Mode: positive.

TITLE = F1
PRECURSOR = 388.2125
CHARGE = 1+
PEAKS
m/z 78.9891 (10)
m/z 81.0707 (13) [C6H9+]
m/z 89.0603 (100)
m/z 90.0898 (10)
m/z 96.9637 (43)
m/z 105.0338 (18) [C7H5O+]
m/z 107.0709 (11) [C4H11O3+]
m/z 133.0862 (83)
m/z 146.8549 (10)
m/z 149.1179 (21) [C7H17O3+]
m/z 160.9373 (15)
m/z 163.0756 (94) [C10H11O2+]
m/z 164.9214 (21)
m/z 177.1128 (17)
m/z 189.9353 (11)
m/z 213.9946 (13)
m/z 214.9185 (12)
m/z 302.8334 (12)
-> Ion formula probably C22H30NO5+. (p = 0.60). Elutes at 91 s. Collision energy 27.5.

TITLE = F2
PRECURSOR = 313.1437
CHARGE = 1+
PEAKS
m/z 59.0500 (2)
m/z 91.0548 (100) [C7H7+]
m/z 149.0236 (35) [C8H5O3+]
m/z 191.0705 (3)
m/z 209.0811 (4) [C11H13O4+]
-> [M+H]+ of C19H20O4; probably Benzyl butyl phthalate, CCCCOC(=O)c1ccccc1C(=O)OCc1ccccc1 or a near isomer. Likely class: Benzene and substituted derivatives. (p = 0.83). Elutes at 100 s. Collision energy 27.5.
Possible structures for C19H20O4 [M+H]+ (probability): Benzyl butyl phthalate, CCCCOC(=O)c1ccccc1C(=O)OCc1ccccc1 (83%); none of these (17%)

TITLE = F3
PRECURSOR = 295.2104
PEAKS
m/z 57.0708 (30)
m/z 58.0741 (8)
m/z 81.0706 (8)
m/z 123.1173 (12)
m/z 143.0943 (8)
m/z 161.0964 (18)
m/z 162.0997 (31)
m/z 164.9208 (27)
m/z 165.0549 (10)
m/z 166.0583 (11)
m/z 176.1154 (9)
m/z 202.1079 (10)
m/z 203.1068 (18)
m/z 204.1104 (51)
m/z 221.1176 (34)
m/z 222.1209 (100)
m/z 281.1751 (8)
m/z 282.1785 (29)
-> Composition C17H28NO3+; not identified further. What was isolated is the M+1 isotope of that ion. The spectrum may be mixed. Elutes at 90 s. Collision energy 27.5.

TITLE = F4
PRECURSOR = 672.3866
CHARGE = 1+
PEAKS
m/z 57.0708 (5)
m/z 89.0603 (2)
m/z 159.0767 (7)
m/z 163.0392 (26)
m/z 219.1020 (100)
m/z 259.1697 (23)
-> Small ions: 159.0767 C6H11N2O3+. Tentative formulas, best first: C36H54N3O9+ 0.43. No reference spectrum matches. Elutes at 102 s. Collision energy 27.5.

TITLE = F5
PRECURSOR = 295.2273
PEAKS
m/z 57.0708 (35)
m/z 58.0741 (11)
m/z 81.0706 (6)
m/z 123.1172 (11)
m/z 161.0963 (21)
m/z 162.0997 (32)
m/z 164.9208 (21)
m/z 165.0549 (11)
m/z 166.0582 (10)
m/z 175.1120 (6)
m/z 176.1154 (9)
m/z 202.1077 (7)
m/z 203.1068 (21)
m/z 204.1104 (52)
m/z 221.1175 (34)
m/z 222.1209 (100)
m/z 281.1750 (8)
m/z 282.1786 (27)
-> Composition C18H31O3+; not identified further. A better scan would help confirm this. Some main peaks are unassigned, so the spectrum may be mixed. The spectrum may be mixed. Elutes at 90 s. Collision energy 27.5.

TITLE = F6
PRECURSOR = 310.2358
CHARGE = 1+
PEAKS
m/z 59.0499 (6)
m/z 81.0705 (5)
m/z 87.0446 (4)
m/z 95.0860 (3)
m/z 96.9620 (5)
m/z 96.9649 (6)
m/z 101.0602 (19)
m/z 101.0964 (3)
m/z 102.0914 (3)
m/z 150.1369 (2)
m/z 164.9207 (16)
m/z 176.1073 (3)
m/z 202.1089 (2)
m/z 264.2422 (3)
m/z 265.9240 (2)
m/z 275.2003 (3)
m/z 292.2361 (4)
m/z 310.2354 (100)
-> Composition C16H33NNaO3+; not identified further. Another ion of the same compound would help confirm this. Elutes at 103 s. Collision energy 27.5.

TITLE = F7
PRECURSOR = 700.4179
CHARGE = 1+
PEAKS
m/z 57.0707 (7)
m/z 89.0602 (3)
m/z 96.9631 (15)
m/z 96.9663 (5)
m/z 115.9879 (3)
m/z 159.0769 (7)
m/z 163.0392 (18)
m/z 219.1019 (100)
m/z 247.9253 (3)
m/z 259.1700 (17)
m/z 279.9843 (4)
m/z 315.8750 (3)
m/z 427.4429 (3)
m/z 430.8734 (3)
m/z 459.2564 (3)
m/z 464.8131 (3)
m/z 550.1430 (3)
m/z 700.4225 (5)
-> Small ions: 159.0769 C6H11N2O3+. Tentative formulas, best first: C38H58N3O9+ 0.12. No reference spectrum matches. Elutes at 105 s. Collision energy 27.5.

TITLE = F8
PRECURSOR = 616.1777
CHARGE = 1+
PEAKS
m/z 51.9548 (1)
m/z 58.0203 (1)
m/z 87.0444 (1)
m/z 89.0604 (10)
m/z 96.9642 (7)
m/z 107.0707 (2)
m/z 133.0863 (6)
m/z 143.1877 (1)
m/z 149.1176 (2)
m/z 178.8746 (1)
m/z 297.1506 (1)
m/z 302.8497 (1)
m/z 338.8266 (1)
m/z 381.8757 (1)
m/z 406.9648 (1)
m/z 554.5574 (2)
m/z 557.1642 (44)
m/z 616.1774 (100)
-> Small ions: 149.1176 C7H17O3+, 133.0863 C6H13O3+, 89.0604 C4H9O2+. No confident formula. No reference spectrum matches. Elutes at 101 s. Collision energy 27.5.

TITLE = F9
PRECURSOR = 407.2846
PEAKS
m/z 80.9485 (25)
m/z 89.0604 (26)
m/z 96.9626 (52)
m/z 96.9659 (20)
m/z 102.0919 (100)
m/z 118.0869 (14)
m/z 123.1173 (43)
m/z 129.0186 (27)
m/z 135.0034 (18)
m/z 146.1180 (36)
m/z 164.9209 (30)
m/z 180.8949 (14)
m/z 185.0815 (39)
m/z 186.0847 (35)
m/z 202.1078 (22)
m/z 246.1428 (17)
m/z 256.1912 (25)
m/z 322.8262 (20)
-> Composition C20H40NO7+; not identified further. What was isolated is the M+1 isotope of that ion. Elutes at 90 s. Collision energy 27.5.

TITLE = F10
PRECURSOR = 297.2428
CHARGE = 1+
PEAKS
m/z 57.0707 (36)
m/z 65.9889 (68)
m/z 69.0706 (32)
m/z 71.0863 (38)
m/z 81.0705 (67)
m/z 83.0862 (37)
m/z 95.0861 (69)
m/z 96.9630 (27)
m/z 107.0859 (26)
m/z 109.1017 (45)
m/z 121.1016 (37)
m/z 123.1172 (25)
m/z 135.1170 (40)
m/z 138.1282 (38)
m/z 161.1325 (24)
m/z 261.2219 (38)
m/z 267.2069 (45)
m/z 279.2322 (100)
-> Losses from the precursor: H2O to 279.2322, 2 H2O to 261.2219. Small ions: 135.1170 C10H15+, 123.1172 C9H15+, 121.1016 C9H13+, 109.1017 C8H13+, 107.0859 C8H11+, 95.0861 C7H11+, 83.0862 C6H11+, 81.0705 C6H9+, 69.0706 C5H9+. No confident formula. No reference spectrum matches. Elutes at 102 s. Collision energy 27.5.

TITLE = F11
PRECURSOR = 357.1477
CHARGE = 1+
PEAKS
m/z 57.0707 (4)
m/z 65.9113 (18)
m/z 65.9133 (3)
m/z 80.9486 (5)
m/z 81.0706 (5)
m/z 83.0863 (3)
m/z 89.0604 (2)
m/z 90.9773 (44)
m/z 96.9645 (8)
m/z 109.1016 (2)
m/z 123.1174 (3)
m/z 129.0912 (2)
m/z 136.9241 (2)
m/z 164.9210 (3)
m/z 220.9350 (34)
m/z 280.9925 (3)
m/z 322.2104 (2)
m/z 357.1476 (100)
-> Small ions: 123.1174 C9H15+, 89.0604 C4H9O2+, 83.0863 C6H11+, 81.0706 C6H9+. No confident formula. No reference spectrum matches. The spectrum may be mixed. Elutes at 98 s. Collision energy 27.5.

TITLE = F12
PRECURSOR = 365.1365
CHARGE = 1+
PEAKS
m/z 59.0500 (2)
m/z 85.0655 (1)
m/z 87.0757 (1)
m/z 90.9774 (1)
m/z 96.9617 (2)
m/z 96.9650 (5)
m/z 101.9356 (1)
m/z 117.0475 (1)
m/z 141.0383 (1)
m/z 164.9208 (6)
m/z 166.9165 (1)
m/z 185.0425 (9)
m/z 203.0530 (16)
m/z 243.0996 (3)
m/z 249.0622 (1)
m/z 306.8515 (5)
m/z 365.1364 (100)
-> Composition C20H22NaO5+; not identified further. Another ion of the same compound would help confirm this. Elutes at 90 s. Collision energy 27.5.

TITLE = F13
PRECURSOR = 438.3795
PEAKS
m/z 57.0707 (16) [C4H9+]
m/z 69.0706 (6) [C5H9+]
m/z 71.0862 (17) [C5H11+]
m/z 78.9183 (6)
m/z 85.1017 (11) [C6H13+]
m/z 89.0603 (100)
m/z 90.9773 (10)
m/z 96.9629 (17)
m/z 107.0708 (14) [C4H11O3+]
m/z 133.0863 (69)
m/z 149.1177 (17) [C7H17O3+]
m/z 159.0767 (6)
m/z 164.9208 (7)
m/z 177.1124 (8)
m/z 239.1495 (34) [C10H23O6+]
m/z 298.3153 (7)
m/z 386.3141 (9)
m/z 404.3256 (10)
-> C23H52NO6+; most likely C23H48O6 as [M+NH4]+. No structure assigned. Likely class: Organooxygen compounds. (p = 0.85). Elutes at 99 s. Collision energy 27.5.
Possible structures for C23H48O6 [M+NH4]+ (probability): 2-[2-[2-[2-(2-tridecoxyethoxy)ethoxy]ethoxy]ethoxy]ethanol, CCCCCCCCCCCCCOCCOCCOCCOCCOCCO (13%); CCCCCCCCCCCC(C)OCCOCCOCCOCCOCCO (in silico) (8%); CCCCCCCC(CCCCC)OCCOCCOCCOCCOCCO (3%); none of these (76%)

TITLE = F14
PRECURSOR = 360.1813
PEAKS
m/z 80.9486 (5)
m/z 85.0290 (4)
m/z 91.0548 (3)
m/z 96.9627 (26)
m/z 105.0340 (23) [C7H5O+]
m/z 109.1019 (4) [C8H13+]
m/z 118.9391 (4)
m/z 127.0392 (6) [C6H7O3+]
m/z 145.0498 (4)
m/z 146.1176 (3)
m/z 155.9285 (4)
m/z 163.0756 (100) [C10H11O2+]
m/z 164.9210 (12)
m/z 313.8403 (4)
-> Ion formula probably C20H26NO5+. (p = 0.74). Elutes at 95 s. Collision energy 27.5.
Possible structures for C20H22O5 [M+NH4]+ (probability): Di(propylene glycol) dibenzoate, CC(COCC(C)OC(=O)c1ccccc1)OC(=O)c1ccccc1 (10%); none of these (90%)

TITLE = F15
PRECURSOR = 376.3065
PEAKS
m/z 57.0708 (12) [C4H9+]
m/z 69.0706 (11) [C5H9+]
m/z 83.0863 (23) [C6H11+]
m/z 89.0604 (24)
m/z 95.0861 (38) [C7H11+]
m/z 96.9624 (11)
m/z 102.0919 (26)
m/z 107.0861 (15) [C8H11+]
m/z 109.1017 (22) [C8H13+]
m/z 121.1016 (25) [C9H13+]
m/z 135.1171 (100) [C10H15+]
m/z 151.0967 (51) [C6H15O4+]
m/z 153.1277 (23) [C10H17O+]
m/z 164.9210 (16)
m/z 191.1796 (28) [C14H23+]
m/z 202.1082 (12) [C9H16NO4+]
m/z 334.7284 (18)
m/z 335.2299 (19)
-> Ion formula probably C20H42NO5+. (p = 0.67). Elutes at 87 s. Collision energy 27.5.

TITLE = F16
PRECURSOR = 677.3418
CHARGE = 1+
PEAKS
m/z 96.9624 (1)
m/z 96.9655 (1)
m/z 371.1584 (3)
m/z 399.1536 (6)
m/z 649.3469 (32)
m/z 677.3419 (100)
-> Losses from the precursor: CO to 649.3469. Tentative formulas, best first: C36H50N2NaO9+ 0.25; C34H53N4O6S2+ 0.16. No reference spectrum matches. Elutes at 104 s. Collision energy 27.5.

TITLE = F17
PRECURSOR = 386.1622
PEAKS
m/z 59.0500 (4)
m/z 81.0706 (3)
m/z 91.0549 (100) [C7H7+ benzyl/tropylium]
m/z 96.9647 (4)
m/z 102.0919 (12)
m/z 103.0952 (5)
m/z 123.1173 (4)
m/z 164.9207 (10)
m/z 232.9083 (4)
m/z 318.8456 (2)
m/z 335.7310 (4)
m/z 345.1351 (17) [C20H17N4O2+ loss of C2H3N]
m/z 360.8926 (3)
m/z 386.1617 (21) [C22H20N5O2+ (precursor)]
-> Likely N#CCCN(Cc1ccccc1)c1ccc(N=Nc2ccc([N+](=O)[O-])cc2)cc1 (C22H19N5O2, [M+H]+). (p = 0.75) The spectrum may be mixed. Elutes at 98 s. Collision energy 27.5.
Possible structures for C22H19N5O2 [M+H]+ (probability): N#CCCN(Cc1ccccc1)c1ccc(N=Nc2ccc([N+](=O)[O-])cc2)cc1 (75%); none of these (25%)

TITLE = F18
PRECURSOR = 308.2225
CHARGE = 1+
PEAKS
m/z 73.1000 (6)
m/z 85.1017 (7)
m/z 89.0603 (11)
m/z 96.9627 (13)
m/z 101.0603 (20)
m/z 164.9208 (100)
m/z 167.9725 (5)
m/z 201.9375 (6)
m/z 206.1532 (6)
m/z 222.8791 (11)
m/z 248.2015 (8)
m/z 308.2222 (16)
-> Ion formula probably C18H30NO3+. Another ion of the same compound would help confirm this. Some main peaks are unassigned, so the spectrum may be mixed. Elutes at 92 s. Collision energy 27.5.

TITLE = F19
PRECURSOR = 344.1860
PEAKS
m/z 59.0501 (4)
m/z 89.0603 (16)
m/z 91.0549 (100) [C7H7+]
m/z 96.9635 (6)
m/z 126.1400 (2)
m/z 133.0863 (12)
m/z 149.0237 (37) [C8H5O3+]
m/z 149.1175 (2)
m/z 167.0338 (2)
m/z 177.1124 (3)
m/z 191.0707 (8) [C11H11O3+]
m/z 209.0808 (12) [C11H13O4+]
m/z 240.2330 (3)
m/z 241.2364 (10)
-> C20H26NO4+; most likely C20H22O4 as [M+NH4]+. No structure assigned. (p = 0.89). Elutes at 101 s. Collision energy 27.5.
Possible structures for C20H22O4 [M+NH4]+ (probability): 3-O-(1-phenylpropyl) 1-O-propyl benzene-1,3-dicarboxylate, CCCOC(=O)c1cccc(C(=O)OC(CC)c2ccccc2)c1 (5%); bis(1-phenylpropyl), CCC(OC(=O)C(=O)OC(CC)c1ccccc1)c1ccccc1 (4%); CCCOC(=O)c1ccccc1C(=O)OC(CC)c1ccccc1 (in silico) (3%); none of these (88%)

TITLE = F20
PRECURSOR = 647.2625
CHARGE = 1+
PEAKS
m/z 95.0480 (9) [C4H8NaO+]
m/z 96.9626 (17)
m/z 96.9658 (17)
m/z 164.9206 (13)
m/z 165.9069 (9)
m/z 167.8006 (9)
m/z 177.1129 (14)
m/z 197.0870 (10)
m/z 244.0481 (10)
m/z 335.1259 (100) [C19H20NaO4+]
m/z 357.1463 (15) [C22H22NaO3+]
-> Ion formula probably C38H40NaO8+. Another ion of the same compound would help confirm this. (p = 0.50). Elutes at 103 s. Collision energy 27.5.

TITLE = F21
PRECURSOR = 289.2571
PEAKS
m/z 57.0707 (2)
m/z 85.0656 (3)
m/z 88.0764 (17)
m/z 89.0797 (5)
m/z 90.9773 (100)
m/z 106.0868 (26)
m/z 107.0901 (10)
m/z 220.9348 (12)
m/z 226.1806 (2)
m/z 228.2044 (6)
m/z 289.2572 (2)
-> Composition C16H34NO3+; not identified further. What was isolated is the M+1 isotope of that ion. The spectrum may be mixed. Elutes at 104 s. Collision energy 27.5.

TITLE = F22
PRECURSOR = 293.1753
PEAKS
m/z 57.0708 (9) [C4H9+]
m/z 66.0060 (10)
m/z 81.0705 (4) [C6H9+]
m/z 90.9774 (7)
m/z 95.0861 (4) [C7H11+]
m/z 96.9643 (6)
m/z 101.0603 (32) [C5H9O2+]
m/z 149.0963 (4) [C10H13O+]
m/z 149.1330 (4) [C11H17+]
m/z 164.9208 (9)
m/z 173.0965 (4) [C12H13O+]
m/z 181.0498 (13) [C9H9O4+]
m/z 191.1071 (5) [C12H15O2+]
m/z 209.1176 (18) [C12H17O3+ loss of C5H8O]
m/z 219.1021 (5) [C13H15O3+ loss of C4H10O]
m/z 237.1126 (28) [C13H17O4+ loss of C4H8]
m/z 275.2011 (6)
m/z 293.1751 (100) [C17H25O4+ (precursor)]
-> C17H25O4+; most likely C17H24O4 as [M+H]+. No structure assigned. (p = 0.80) The spectrum may be mixed. Elutes at 98 s. Collision energy 27.5.

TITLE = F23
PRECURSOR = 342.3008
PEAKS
m/z 57.0707 (21) [C4H9+]
m/z 80.9485 (32)
m/z 83.0862 (22) [C6H11+]
m/z 86.0971 (100) [C5H12N+]
m/z 87.0446 (16) [C4H7O2+]
m/z 89.0603 (16)
m/z 90.9773 (18)
m/z 95.0860 (22) [C7H11+]
m/z 96.9625 (23)
m/z 96.9653 (16)
m/z 112.0762 (38) [C6H10NO+]
m/z 121.1016 (18) [C9H13+]
m/z 135.0443 (73)
m/z 157.0649 (14)
m/z 161.0599 (17)
m/z 164.9208 (26)
m/z 229.1231 (59)
m/z 312.2647 (21)
-> Ion formula probably C20H40NO3+. (p = 0.69). Elutes at 98 s. Collision energy 27.5.

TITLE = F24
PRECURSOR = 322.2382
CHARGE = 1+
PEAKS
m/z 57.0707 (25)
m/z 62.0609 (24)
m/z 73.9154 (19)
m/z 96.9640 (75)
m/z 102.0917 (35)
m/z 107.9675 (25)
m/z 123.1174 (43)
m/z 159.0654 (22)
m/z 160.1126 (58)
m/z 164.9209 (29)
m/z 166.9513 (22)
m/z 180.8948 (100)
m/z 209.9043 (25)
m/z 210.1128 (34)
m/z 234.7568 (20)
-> Ion formula probably C19H32NO3+. Some main peaks are unassigned, so the spectrum may be mixed. Elutes at 96 s. Collision energy 27.5.

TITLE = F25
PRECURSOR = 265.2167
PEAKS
m/z 81.0706 (24) [C6H9+]
m/z 85.0655 (24) [C5H9O+]
m/z 95.0861 (21) [C7H11+]
m/z 107.0860 (24) [C8H11+]
m/z 121.1016 (16) [C9H13+]
m/z 123.0809 (18) [C8H11O+]
m/z 123.1173 (15) [C9H15+]
m/z 133.1017 (20) [C10H13+]
m/z 137.1326 (16) [C10H17+]
m/z 141.0913 (18) [C8H13O2+]
m/z 147.1172 (36) [C11H15+]
m/z 159.1171 (100)
m/z 165.1278 (18) [C11H17O+]
m/z 173.1328 (48)
m/z 189.1641 (53) [C14H21+ loss of C3H8O2]
m/z 229.1955 (93) [C17H25+ loss of 2 H2O]
m/z 247.2062 (29) [C17H27O+ loss of H2O]
m/z 265.2162 (20) [C17H29O2+ (precursor)]
-> Composition C17H29O2+; not identified further. (p = 0.99). Elutes at 98 s. Collision energy 27.5.

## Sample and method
Organism or sample type: Homo sapiens
Acquired on: Thermo Q Exactive Orbitrap
Study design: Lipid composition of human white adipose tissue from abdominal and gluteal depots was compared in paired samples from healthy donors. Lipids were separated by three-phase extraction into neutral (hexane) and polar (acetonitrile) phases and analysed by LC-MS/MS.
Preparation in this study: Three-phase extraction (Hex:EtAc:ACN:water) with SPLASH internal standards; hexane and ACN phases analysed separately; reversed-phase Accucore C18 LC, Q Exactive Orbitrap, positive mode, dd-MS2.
Extract: acetonitrile phase (polar lipids)
Material: adipose tissue
Clinical group: healthy
This injection: extraction phase: ACN
Data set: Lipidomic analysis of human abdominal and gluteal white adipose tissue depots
